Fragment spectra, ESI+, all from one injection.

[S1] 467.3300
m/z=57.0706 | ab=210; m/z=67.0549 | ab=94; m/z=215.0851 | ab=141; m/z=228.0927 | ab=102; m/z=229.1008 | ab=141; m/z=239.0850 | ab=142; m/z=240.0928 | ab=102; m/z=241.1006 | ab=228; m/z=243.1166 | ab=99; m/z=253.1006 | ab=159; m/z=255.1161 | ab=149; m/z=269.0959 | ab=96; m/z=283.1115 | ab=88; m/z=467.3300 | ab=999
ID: Peaks explained: 255.1161 C20H15+, 253.1006 C20H13+, 241.1006 C19H13+, 239.0850 C19H11+, 215.0851 C17H11+, 57.0706 C4H9+. Tentative composition C34H43O+. Energy setting: 27.5.

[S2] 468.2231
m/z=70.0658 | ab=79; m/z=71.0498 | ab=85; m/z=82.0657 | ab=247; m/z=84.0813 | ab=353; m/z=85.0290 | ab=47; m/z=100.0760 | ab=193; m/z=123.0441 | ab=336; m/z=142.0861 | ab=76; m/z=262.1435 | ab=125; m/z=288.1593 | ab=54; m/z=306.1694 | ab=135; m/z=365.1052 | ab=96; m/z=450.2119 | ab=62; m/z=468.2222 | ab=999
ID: Main product ions: 306.1694 C17H24NO4+, 262.1435 C15H20NO3+, 123.0441 C7H7O2+, 100.0760 C5H10NO+, 84.0813 C5H10N+, 82.0657 C5H8N+. Ion C23H34NO9+, likely [M+H]+ of C23H33NO9; structure open. Energy setting: 27.5.

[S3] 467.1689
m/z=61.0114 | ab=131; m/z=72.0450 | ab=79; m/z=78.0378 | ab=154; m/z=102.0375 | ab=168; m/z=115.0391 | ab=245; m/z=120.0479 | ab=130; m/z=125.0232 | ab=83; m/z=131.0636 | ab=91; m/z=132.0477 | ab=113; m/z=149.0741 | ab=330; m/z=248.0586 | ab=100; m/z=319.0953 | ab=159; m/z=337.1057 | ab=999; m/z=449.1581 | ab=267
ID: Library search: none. Ranked ion formulas (unconfirmed): C18H31N2O10S+ (score 0.27, explains 100%). By mass alone: 115.0391 C5H7O3+, 72.0450 C3H6NO+. Energy setting: 27.5.

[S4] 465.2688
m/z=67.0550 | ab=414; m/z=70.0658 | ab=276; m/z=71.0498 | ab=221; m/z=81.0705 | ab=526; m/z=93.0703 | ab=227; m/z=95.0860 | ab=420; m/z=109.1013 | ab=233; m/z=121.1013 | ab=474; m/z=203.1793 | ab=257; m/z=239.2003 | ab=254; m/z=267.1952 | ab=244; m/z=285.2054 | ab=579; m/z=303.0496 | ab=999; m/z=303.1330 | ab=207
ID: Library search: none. No confident formula. Losses from the precursor: C6H12O6 to 285.2054. By mass alone: 121.1013 C9H13+, 109.1013 C8H13+, 95.0860 C7H11+, 93.0703 C7H9+, 81.0705 C6H9+, 71.0498 C4H7O+, 70.0658 C4H8N+, 67.0550 C5H7+. Possible markers: 70.0658 (proline immonium). Energy setting: 27.5.

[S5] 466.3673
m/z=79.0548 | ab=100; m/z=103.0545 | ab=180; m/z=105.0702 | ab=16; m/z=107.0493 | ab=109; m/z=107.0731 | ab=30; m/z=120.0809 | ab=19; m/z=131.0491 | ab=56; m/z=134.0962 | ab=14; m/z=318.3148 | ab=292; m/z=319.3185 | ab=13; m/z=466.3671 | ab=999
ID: Tentative composition C31H48NO2+. Energy setting: 27.5.

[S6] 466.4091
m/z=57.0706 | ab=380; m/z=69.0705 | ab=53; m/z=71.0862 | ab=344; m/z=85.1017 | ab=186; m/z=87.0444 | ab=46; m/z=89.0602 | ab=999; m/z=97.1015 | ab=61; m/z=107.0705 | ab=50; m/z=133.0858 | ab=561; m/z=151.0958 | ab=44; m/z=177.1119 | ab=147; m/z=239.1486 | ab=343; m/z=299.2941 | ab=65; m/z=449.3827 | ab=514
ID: Assigned ions: 449.3827 C25H53O6+, 239.1486 C10H23O6+, 71.0862 C5H11+, 57.0706 C4H9+. Tentatively CCCCCCCCCCCCCCCOCCOCCOCCOCCOCCO or a related isomer (C25H52O6, [M+NH4]+). Energy setting: 27.5.
Structure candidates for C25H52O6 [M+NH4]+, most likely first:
CCCCCCCCCCCCCCCOCCOCCOCCOCCOCCO, p=56%
none of these, p=44%

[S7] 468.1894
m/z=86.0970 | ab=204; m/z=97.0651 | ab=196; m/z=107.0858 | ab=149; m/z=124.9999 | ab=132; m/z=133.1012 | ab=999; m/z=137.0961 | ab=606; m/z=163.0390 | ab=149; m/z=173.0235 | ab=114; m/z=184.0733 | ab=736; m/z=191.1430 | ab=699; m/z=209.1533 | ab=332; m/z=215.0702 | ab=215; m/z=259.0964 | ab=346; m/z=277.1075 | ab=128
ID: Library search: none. Ranked ion formulas (unconfirmed): C22H31ClN3O6+ (score 0.12, explains 100%); C21H31N3O7P+ (score 0.09, explains 100%). By mass alone: 137.0961 C9H13O+, 133.1012 C10H13+, 107.0858 C8H11+, 97.0651 C6H9O+, 86.0970 C5H12N+. Energy setting: 27.5.

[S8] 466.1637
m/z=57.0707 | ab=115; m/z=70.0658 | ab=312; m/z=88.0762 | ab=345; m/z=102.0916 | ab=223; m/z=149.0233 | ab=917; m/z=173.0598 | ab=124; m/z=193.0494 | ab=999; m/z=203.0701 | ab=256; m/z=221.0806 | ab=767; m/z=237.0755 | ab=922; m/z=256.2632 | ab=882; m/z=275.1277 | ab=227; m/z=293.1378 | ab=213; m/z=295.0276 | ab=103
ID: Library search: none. Ranked ion formulas (unconfirmed): C29H24NO5+ (score 0.63, explains 85%); C21H28N3O7S+ (score 0.32, explains 85%). Assuming C29H24NO5+: fragments: 237.0755 C12H13O5+, 193.0494 C10H9O4+, 149.0233 C8H5O3+. Energy setting: 27.5.

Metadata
Source given for the study: Coriandrum sativum
MS platform: Q Exactive
Study: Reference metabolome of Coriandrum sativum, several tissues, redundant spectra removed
